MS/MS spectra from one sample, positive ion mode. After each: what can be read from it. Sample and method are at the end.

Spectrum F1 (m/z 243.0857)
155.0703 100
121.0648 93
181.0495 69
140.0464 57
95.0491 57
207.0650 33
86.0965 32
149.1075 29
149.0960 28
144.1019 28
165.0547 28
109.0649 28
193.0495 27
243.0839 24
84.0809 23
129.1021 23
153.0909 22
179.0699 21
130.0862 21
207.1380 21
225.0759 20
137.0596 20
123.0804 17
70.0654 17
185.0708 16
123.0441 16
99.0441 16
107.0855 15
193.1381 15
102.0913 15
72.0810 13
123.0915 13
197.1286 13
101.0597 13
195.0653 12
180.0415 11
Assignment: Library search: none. No formula scored well. Precursor loses H2O to 225.0759, 2 H2O to 207.0650, CH2O2 + H2O to 179.0699. By mass alone: 123.0915 C7H11N2+, 107.0855 C8H11+, 84.0809 C5H10N+, 72.0810 C4H10N+, 70.0654 C4H8N+. RT = 82 s

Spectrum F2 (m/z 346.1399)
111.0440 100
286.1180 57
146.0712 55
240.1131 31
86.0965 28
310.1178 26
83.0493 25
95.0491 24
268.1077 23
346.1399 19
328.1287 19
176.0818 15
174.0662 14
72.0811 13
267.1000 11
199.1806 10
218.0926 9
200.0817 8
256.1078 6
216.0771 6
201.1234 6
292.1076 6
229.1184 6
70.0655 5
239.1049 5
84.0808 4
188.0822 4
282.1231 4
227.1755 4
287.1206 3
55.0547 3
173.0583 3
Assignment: Likely formula C17H19N3O5 ([M+H]+, ion C17H20N3O5+). RT = 83 s.
Assigned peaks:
- 70.0655 C4H8N+
- 72.0811 C4H10N+
- 83.0493 C5H7O+
- 86.0965 C5H12N+
- 95.0491 C6H7O+
- 111.0440 C6H7O2+
- 146.0712 C8H8N3+
- 174.0662 C9H8N3O+
- 176.0818 C9H10N3O+
- 200.0817 C11H10N3O+
- 216.0771 C11H10N3O2+
- 218.0926 C11H12N3O2+
- 240.1131 C14H14N3O+
- 256.1078 C14H14N3O2+ (C3H6O3 lost)
- 268.1077 C15H14N3O2+ (C2H6O3 lost)
- 286.1180 C15H16N3O3+ (C2H4O2 lost)
- 292.1076 C17H14N3O2+ (3 H2O lost)
- 310.1178 C17H16N3O3+ (2 H2O lost)
- 328.1287 C17H18N3O4+ (H2O lost)
- 346.1399 precursor

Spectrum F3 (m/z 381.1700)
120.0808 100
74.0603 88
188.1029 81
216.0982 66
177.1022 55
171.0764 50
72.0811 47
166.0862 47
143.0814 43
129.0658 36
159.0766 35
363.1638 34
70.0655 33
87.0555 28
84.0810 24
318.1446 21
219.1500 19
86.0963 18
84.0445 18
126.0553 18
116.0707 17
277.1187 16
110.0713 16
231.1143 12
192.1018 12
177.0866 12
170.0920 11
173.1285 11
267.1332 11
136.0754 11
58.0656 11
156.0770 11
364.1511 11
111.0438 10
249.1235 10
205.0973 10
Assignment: Tentative composition C24H21N4O+. This ion alone may not settle the call. RT = 83 s

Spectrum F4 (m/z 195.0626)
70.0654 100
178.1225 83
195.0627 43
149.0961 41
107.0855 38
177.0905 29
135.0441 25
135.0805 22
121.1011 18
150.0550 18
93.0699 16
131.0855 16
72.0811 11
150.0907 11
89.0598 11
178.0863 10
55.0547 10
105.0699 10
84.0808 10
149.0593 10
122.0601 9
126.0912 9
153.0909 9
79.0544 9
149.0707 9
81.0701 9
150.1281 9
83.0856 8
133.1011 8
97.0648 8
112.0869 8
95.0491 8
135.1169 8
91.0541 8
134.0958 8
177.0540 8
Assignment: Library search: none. No formula scored well. By mass alone: 93.0699 C7H9+, 89.0598 C4H9O2+, 83.0856 C6H11+, 81.0701 C6H9+, 79.0544 C6H7+, 55.0547 C4H7+. RT = 84 s

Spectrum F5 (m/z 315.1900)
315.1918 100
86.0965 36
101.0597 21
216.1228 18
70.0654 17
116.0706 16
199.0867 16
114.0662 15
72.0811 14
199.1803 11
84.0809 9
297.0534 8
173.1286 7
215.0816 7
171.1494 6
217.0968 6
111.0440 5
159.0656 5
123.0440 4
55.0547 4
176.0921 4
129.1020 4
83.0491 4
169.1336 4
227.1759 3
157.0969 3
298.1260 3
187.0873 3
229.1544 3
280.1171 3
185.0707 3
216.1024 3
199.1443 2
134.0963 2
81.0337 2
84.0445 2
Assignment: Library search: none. Tentative formulas, best first: C15H27N2O5+ (score 0.14, explains 86%). Precursor loses C6H10O4 to 169.1336. By mass alone: 134.0963 C9H12N+, 116.0706 C5H10NO2+, 86.0965 C5H12N+, 84.0809 C5H10N+, 84.0445 C4H6NO+, 72.0811 C4H10N+, 70.0654 C4H8N+, 55.0547 C4H7+. RT = 84 s

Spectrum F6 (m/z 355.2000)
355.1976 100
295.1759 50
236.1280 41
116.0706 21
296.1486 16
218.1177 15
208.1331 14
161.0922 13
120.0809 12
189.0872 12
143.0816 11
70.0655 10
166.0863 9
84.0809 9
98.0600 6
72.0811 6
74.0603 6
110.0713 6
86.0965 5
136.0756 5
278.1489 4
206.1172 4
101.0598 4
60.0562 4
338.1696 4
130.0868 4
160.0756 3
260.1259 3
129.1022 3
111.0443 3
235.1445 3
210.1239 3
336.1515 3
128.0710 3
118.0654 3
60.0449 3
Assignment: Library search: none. Tentative formulas, best first: C16H27N4O5+ (score 0.16, explains 100%). By mass alone: 120.0809 C8H10N+, 118.0654 C8H8N+, 116.0706 C5H10NO2+, 86.0965 C5H12N+, 84.0809 C5H10N+, 74.0603 C3H8NO+, 72.0811 C4H10N+, 70.0655 C4H8N+, 60.0449 C2H6NO+. RT = 85 s

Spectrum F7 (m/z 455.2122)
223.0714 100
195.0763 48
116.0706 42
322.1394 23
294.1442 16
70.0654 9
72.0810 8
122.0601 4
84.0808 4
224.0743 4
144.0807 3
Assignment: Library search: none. Tentative formulas, best first: C20H31N4O8+ (score 0.22, explains 98%). By mass alone: 116.0706 C5H10NO2+, 72.0810 C4H10N+, 70.0654 C4H8N+. RT = 85 s

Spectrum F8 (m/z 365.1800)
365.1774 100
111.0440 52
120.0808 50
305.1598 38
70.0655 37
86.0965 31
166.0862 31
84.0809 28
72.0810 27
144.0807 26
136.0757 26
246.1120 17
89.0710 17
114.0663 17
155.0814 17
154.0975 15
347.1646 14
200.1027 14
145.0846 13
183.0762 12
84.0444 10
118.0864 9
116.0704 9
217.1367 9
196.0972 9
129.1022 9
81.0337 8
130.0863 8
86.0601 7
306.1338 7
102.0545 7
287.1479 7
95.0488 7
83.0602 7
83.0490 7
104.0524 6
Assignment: Tentative composition C15H26N4NaO5+. This ion alone may not settle the call. RT = 88 s.
Assigned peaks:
- 70.0655 C4H8N+
- 72.0810 C4H10N+
- 81.0337 C5H5O+
- 83.0490 C5H7O+
- 83.0602 C4H7N2+
- 84.0444 C4H6NO+
- 84.0809 C5H10N+
- 86.0601 C4H8NO+
- 86.0965 C5H12N+
- 89.0710 C3H9N2O+
- 95.0488 C6H7O+
- 102.0545 C4H8NO2+
- 111.0440 C6H7O2+
- 114.0663 C4H8N3O+
- 116.0704 C5H10NO2+
- 118.0864 C5H12NO2+
- 120.0808 C8H10N+
- 129.1022 C6H13N2O+
- 130.0863 C6H12NO2+
- 136.0757 C8H10NO+
- 144.0807 C10H10N+
- 154.0975 C7H12N3O+
- 155.0814 C7H11N2O2+
- 166.0862 C9H12NO2+
- 183.0762 C8H11N2O3+
- 196.0972 C10H14NO3+
- 200.1027 C8H14N3O3+
- 287.1479 C13H20N4NaO2+ (C2H6O3 lost)
- 365.1774 precursor

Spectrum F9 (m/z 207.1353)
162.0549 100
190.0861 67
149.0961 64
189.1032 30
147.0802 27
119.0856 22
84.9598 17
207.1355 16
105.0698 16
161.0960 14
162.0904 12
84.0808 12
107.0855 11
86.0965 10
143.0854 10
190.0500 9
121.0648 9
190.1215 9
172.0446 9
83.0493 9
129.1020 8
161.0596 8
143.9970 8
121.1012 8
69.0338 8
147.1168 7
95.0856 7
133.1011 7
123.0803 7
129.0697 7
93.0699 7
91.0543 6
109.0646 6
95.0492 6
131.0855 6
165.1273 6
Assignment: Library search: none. No formula scored well. By mass alone: 131.0855 C10H11+, 95.0856 C7H11+, 86.0965 C5H12N+, 84.0808 C5H10N+. RT = 90 s

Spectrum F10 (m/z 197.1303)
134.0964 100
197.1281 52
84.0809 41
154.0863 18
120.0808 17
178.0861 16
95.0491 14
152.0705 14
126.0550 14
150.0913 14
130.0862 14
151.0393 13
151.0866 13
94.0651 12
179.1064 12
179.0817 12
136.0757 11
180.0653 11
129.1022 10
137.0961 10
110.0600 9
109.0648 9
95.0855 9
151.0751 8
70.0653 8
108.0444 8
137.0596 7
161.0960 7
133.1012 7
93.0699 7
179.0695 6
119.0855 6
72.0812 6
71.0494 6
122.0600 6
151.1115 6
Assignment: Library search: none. No formula scored well. By mass alone: 134.0964 C9H12N+, 120.0808 C8H10N+, 119.0855 C9H11+, 95.0855 C7H11+, 94.0651 C6H8N+, 93.0699 C7H9+, 84.0809 C5H10N+, 72.0812 C4H10N+, 70.0653 C4H8N+. RT = 90 s

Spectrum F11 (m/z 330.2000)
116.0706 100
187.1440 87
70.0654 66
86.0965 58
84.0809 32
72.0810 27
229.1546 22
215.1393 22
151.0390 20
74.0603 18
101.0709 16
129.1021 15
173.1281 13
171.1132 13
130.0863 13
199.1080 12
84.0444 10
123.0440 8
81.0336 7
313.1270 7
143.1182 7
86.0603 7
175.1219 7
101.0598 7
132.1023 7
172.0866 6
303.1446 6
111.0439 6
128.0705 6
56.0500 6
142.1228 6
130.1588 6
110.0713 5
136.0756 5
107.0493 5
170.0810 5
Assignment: Likely formula C15H27N3O5 ([M+H]+, ion C15H28N3O5+). Class: Carboxylic acids and derivatives. RT = 92 s.
Structure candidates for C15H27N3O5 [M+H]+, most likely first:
- 18% Thr-Ile-Pro, CCC(C)C(NC(=O)C(N)C(C)O)C(=O)N1CCCC1C(=O)O
- 4% Thr-Pro-Ile, CCC(C)C(NC(=O)C1CCCN1C(=O)C(N)C(C)O)C(=O)O
- 78% other
Assigned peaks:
- 56.0500 C3H6N+
- 70.0654 C4H8N+
- 72.0810 C4H10N+
- 74.0603 C3H8NO+
- 81.0336 C5H5O+
- 84.0444 C4H6NO+
- 84.0809 C5H10N+
- 86.0603 C4H8NO+
- 86.0965 C5H12N+
- 101.0598 C5H9O2+
- 101.0709 C4H9N2O+
- 107.0493 C7H7O+
- 110.0713 C5H8N3+
- 111.0439 C6H7O2+
- 116.0706 C5H10NO2+
- 123.0440 C7H7O2+
- 128.0705 C6H10NO2+
- 129.1021 C6H13N2O+
- 130.0863 C6H12NO2+
- 130.1588 C8H20N+
- 132.1023 C6H14NO2+
- 136.0756 C8H10NO+
- 142.1228 C8H16NO+
- 143.1182 C7H15N2O+
- 151.0390 C8H7O3+
- 170.0810 C8H12NO3+
- 171.1132 C8H15N2O2+
- 172.0866 C10H10N3+
- 173.1281 C8H17N2O2+
- 175.1219 C11H15N2+
- 187.1440 C9H19N2O2+
- 199.1080 C9H15N2O3+
- 215.1393 C10H19N2O3+
- 229.1546 C11H21N2O3+

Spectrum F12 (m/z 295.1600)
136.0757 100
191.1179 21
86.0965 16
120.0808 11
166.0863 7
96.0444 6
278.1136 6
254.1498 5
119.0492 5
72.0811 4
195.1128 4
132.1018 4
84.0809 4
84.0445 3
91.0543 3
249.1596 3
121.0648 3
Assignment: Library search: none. No formula scored well. By mass alone: 120.0808 C8H10N+, 86.0965 C5H12N+. RT = 92 s

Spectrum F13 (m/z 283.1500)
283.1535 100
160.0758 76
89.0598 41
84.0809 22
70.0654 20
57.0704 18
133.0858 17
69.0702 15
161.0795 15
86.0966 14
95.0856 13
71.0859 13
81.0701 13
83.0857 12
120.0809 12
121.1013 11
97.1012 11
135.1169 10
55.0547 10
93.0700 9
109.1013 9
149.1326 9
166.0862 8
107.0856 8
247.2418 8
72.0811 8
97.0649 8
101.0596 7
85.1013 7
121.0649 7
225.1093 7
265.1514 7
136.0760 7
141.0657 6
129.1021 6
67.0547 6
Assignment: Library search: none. No formula scored well. By mass alone: 109.1013 C8H13+, 107.0856 C8H11+, 97.1012 C7H13+, 95.0856 C7H11+, 93.0700 C7H9+, 89.0598 C4H9O2+, 86.0966 C5H12N+, 85.1013 C6H13+, 84.0809 C5H10N+, 83.0857 C6H11+, 81.0701 C6H9+, 72.0811 C4H10N+, 71.0859 C5H11+, 70.0654 C4H8N+, 69.0702 C5H9+, 67.0547 C5H7+, 57.0704 C4H9+, 55.0547 C4H7+. RT = 93 s

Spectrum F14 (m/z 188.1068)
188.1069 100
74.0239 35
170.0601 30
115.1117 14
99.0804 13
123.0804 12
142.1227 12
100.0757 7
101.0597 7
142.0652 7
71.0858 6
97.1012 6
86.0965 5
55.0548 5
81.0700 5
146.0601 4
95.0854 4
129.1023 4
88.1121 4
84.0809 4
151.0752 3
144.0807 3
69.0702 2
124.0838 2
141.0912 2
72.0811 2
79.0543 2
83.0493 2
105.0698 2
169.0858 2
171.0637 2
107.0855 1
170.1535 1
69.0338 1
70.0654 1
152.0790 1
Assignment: Tentative composition C12H14NO+. This scan alone may not settle the call. RT = 94 s

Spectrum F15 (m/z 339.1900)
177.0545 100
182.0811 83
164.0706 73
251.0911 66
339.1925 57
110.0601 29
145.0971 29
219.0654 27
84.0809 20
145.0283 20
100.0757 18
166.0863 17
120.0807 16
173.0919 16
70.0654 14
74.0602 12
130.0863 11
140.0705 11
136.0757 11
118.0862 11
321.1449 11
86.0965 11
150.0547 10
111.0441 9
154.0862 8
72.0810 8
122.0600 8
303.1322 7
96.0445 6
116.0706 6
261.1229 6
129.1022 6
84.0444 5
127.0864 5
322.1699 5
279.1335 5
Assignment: Tentative composition C17H27N2O5+. The call may need more than this one scan. RT = 95 s.
Assigned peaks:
- 70.0654 C4H8N+
- 72.0810 C4H10N+
- 74.0602 C3H8NO+
- 84.0444 C4H6NO+
- 84.0809 C5H10N+
- 86.0965 C5H12N+
- 96.0445 C5H6NO+
- 100.0757 C5H10NO+
- 110.0601 C6H8NO+
- 111.0441 C6H7O2+
- 116.0706 C5H10NO2+
- 118.0862 C5H12NO2+
- 120.0807 C8H10N+
- 122.0600 C7H8NO+
- 127.0864 C6H11N2O+
- 129.1022 C6H13N2O+
- 130.0863 C6H12NO2+
- 136.0757 C8H10NO+
- 140.0705 C7H10NO2+
- 145.0283 C9H5O2+
- 145.0971 C6H13N2O2+
- 150.0547 C8H8NO2+
- 154.0862 C8H12NO2+
- 164.0706 C9H10NO2+
- 166.0863 C9H12NO2+
- 173.0919 C7H13N2O3+
- 177.0545 C10H9O3+
- 182.0811 C9H12NO3+
- 251.0911 C13H15O5+ (C4H12N2 lost)
- 261.1229 C14H17N2O3+ (C3H10O2 lost)
- 279.1335 C14H19N2O4+ (C3H8O lost)
- 339.1925 precursor

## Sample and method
Sample origin: Homo sapiens
Acquired on: Q Exactive
Extract: ethanol-water (9:1)
Method: C18 positive ESI, Q Exactive
Material: feces
Clinical group: healthy
Study: Amerindians UrbanizationGradient
